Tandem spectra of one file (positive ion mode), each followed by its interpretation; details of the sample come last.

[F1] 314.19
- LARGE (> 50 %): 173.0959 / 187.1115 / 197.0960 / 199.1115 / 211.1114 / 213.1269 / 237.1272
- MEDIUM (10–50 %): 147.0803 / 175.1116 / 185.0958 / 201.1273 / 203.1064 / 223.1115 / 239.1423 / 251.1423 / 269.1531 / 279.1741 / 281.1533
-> Reads as calcium adduct ion (CaC17H31ONa+). Retention 4.2 min.

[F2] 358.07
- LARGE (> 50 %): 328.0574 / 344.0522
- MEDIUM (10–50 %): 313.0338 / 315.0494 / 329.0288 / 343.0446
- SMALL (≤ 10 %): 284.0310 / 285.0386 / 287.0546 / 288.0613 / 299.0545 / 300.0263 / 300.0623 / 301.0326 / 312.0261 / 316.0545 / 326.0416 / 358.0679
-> Reads as iron adduct ion (FeC14H22O7+). Retention 4.3 min.

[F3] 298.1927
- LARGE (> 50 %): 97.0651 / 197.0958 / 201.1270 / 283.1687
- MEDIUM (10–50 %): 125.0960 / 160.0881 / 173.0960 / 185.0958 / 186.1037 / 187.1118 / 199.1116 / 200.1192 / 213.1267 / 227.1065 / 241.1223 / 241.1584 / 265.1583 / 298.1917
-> Reads as calcium adduct ion (CaC14H30N2O2+). Retention 4.3 min.

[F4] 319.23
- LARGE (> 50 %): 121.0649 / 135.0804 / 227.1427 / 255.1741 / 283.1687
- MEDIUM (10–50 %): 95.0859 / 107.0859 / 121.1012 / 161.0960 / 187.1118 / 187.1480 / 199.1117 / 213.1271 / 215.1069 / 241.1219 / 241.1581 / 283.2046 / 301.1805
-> Low-mass fragments fit 107.0859 C8H11+, 95.0859 C7H11+. Retention 4.3 min.

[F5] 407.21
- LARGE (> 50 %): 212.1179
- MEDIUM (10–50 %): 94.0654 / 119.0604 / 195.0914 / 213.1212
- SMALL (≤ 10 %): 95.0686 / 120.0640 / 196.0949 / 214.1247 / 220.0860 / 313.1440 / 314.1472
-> Low-mass fragments fit 119.0604 C7H7N2+, 94.0654 C6H8N+. Retention 4.2 min.

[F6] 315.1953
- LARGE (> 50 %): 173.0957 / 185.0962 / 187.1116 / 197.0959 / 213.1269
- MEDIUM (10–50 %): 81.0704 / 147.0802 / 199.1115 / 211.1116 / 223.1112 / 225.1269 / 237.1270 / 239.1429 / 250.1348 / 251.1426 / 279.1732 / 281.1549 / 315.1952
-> Low-mass fragments fit 81.0704 C6H9+. Retention 4.2 min.

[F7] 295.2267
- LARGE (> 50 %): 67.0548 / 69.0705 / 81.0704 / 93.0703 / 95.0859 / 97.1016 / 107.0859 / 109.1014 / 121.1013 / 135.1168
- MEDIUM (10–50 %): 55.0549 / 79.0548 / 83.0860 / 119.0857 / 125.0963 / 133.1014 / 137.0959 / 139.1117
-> Low-mass fragments fit 139.1117 C9H15O+, 137.0959 C9H13O+, 135.1168 C10H15+, 133.1014 C10H13+, 125.0963 C8H13O+, 121.1013 C9H13+, 119.0857 C9H11+, 109.1014 C8H13+, 107.0859 C8H11+, 97.1016 C7H13+, 95.0859 C7H11+, 93.0703 C7H9+, 83.0860 C6H11+, 81.0704 C6H9+, 79.0548 C6H7+. Retention 4.3 min.

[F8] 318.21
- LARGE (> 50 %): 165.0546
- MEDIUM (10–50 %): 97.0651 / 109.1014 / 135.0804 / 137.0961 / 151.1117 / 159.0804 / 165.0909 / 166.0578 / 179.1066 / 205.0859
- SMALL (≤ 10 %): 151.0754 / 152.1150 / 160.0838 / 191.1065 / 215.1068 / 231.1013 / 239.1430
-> Low-mass fragments fit 109.1014 C8H13+, 97.0651 C6H9O+. Retention 4.2 min.

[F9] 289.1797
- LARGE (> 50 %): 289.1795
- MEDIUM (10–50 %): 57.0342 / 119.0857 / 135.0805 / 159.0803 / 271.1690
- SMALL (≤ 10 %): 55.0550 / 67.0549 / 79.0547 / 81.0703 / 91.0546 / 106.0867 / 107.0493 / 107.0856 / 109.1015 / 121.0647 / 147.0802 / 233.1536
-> Low-mass fragments fit 159.0803 C11H11O+, 135.0805 C9H11O+, 121.0647 C8H9O+, 119.0857 C9H11+, 109.1015 C8H13+, 107.0856 C8H11+, 107.0493 C7H7O+, 91.0546 C7H7+, 81.0703 C6H9+, 79.0547 C6H7+. Commonly read as 91.0546 (benzyl or tropylium), though other structures fit. Retention 4.3 min.

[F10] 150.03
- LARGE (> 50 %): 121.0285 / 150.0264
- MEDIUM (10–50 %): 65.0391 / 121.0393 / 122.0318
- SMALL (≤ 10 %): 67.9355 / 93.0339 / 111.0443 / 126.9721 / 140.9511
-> Low-mass fragments fit 93.0339 C6H5O+. Retention 4.2 min.

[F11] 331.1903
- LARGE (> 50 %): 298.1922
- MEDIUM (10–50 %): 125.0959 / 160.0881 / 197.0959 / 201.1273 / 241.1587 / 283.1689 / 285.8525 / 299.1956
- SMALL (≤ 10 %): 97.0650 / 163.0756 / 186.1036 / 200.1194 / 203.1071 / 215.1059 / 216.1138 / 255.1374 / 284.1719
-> Low-mass fragments fit 125.0959 C8H13O+, 97.0650 C6H9O+. Retention 4.3 min.

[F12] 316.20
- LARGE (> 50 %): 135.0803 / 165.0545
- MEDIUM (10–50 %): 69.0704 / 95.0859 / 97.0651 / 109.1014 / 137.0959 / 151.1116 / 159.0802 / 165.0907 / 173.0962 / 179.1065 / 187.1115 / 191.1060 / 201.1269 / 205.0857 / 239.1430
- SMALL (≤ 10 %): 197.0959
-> Low-mass fragments fit 151.1116 C10H15O+, 137.0959 C9H13O+, 135.0803 C9H11O+, 109.1014 C8H13+, 97.0651 C6H9O+, 95.0859 C7H11+, 69.0704 C5H9+. Retention 4.2 min.

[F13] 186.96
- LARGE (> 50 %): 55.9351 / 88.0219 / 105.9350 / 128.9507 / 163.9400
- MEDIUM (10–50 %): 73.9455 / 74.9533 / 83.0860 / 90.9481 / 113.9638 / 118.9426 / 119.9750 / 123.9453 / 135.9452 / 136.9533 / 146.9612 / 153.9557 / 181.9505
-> Likely inorganic or metal-containing ion. Retention 4.3 min.

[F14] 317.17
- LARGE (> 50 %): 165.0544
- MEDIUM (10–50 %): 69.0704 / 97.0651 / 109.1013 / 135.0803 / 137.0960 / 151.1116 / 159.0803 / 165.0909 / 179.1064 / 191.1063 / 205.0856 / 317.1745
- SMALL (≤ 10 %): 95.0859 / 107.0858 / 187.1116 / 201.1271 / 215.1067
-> Low-mass fragments fit 159.0803 C11H11O+, 151.1116 C10H15O+, 137.0960 C9H13O+, 135.0803 C9H11O+, 109.1013 C8H13+, 107.0858 C8H11+, 97.0651 C6H9O+, 95.0859 C7H11+, 69.0704 C5H9+. Retention 4.2 min.

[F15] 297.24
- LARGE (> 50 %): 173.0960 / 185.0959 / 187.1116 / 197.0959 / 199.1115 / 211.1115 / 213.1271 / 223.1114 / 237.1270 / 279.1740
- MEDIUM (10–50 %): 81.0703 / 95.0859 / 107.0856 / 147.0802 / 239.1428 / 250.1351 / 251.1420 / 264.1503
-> Low-mass fragments fit 95.0859 C7H11+, 81.0703 C6H9+. Retention 4.2 min.

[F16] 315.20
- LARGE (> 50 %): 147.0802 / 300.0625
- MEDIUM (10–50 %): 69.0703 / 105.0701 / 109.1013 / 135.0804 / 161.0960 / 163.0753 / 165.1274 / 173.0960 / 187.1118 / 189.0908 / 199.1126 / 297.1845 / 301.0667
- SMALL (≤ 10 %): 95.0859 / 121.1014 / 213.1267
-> Low-mass fragments fit 165.1274 C11H17O+, 121.1014 C9H13+, 109.1013 C8H13+, 105.0701 C8H9+, 95.0859 C7H11+, 69.0703 C5H9+. Retention 4.3 min.

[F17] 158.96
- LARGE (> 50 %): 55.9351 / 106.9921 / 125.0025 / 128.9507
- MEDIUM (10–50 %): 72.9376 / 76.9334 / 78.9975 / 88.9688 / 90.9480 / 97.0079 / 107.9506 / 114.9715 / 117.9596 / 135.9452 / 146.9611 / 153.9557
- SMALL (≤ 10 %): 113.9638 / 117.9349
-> Likely inorganic or metal-containing ion. Retention 4.4 min.

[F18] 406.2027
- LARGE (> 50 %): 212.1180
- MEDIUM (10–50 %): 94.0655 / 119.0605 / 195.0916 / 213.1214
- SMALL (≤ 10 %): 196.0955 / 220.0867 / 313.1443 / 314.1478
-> Low-mass fragments fit 119.0605 C7H7N2+, 94.0655 C6H8N+. Retention 4.1 min.

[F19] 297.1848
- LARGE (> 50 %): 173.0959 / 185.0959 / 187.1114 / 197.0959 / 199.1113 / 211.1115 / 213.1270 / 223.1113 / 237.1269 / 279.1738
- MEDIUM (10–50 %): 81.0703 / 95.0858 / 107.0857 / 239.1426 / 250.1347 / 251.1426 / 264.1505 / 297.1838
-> Low-mass fragments fit 173.0959 C12H13O+, 107.0857 C8H11+, 95.0858 C7H11+, 81.0703 C6H9+. Retention 4.2 min.

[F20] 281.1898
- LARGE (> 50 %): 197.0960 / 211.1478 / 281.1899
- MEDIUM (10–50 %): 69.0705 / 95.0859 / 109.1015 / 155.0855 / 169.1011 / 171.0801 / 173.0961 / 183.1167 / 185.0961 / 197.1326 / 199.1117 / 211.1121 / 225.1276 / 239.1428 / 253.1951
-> Low-mass fragments fit 173.0961 C12H13O+, 169.1011 C13H13+, 155.0855 C12H11+, 109.1015 C8H13+, 95.0859 C7H11+. Retention 4.3 min.

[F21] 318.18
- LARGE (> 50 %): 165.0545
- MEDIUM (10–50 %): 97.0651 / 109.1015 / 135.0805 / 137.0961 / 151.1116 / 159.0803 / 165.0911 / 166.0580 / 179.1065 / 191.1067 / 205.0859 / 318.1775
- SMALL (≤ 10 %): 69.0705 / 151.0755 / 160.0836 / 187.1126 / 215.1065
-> Low-mass fragments fit 159.0803 C11H11O+, 151.1116 C10H15O+, 137.0961 C9H13O+, 135.0805 C9H11O+, 109.1015 C8H13+, 97.0651 C6H9O+, 69.0705 C5H9+. Retention 4.2 min.

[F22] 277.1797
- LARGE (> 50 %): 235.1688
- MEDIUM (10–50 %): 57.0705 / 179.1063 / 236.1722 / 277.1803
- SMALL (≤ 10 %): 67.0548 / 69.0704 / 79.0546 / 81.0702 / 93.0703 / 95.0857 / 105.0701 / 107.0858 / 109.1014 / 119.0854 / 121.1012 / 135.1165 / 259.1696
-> Low-mass fragments fit 121.1012 C9H13+, 107.0858 C8H11+, 93.0703 C7H9+. Retention 4.4 min.

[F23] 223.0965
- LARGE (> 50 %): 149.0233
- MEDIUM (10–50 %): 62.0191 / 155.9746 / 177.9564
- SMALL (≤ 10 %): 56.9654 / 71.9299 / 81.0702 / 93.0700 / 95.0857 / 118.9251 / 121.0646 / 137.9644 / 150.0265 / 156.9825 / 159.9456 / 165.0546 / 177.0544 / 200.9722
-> Low-mass fragments fit 149.0233 C8H5O3+, 93.0700 C7H9+. Commonly read as 149.0233 (phthalate), though other structures fit. Retention 4.2 min.

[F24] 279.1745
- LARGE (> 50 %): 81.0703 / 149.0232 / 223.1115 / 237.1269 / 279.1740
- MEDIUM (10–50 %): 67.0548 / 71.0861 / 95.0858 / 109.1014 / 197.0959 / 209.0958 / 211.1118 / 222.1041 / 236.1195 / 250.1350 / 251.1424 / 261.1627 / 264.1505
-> Low-mass fragments fit 109.1014 C8H13+, 95.0858 C7H11+, 81.0703 C6H9+, 71.0861 C5H11+, 67.0548 C5H7+. Retention 4.2 min.

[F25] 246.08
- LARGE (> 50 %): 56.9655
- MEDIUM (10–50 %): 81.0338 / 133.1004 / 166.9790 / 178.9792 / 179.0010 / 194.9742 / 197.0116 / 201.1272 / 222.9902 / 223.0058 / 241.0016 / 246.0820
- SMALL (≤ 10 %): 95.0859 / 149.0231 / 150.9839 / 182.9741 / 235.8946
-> Low-mass fragments fit 95.0859 C7H11+, 81.0338 C5H5O+. Retention 4.2 min.

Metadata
Species: Euphorbiaceae
Acquired on: Q-Exactive Plus
Preparation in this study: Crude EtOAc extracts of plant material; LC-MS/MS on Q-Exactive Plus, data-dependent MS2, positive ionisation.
Extract: ethyl acetate
Method: Q-Exactive Plus, ddMS2, positive mode
Material: plant crude extract
Setting: New Caledonia
Project: New Caledonian Euphorbiaceae part2
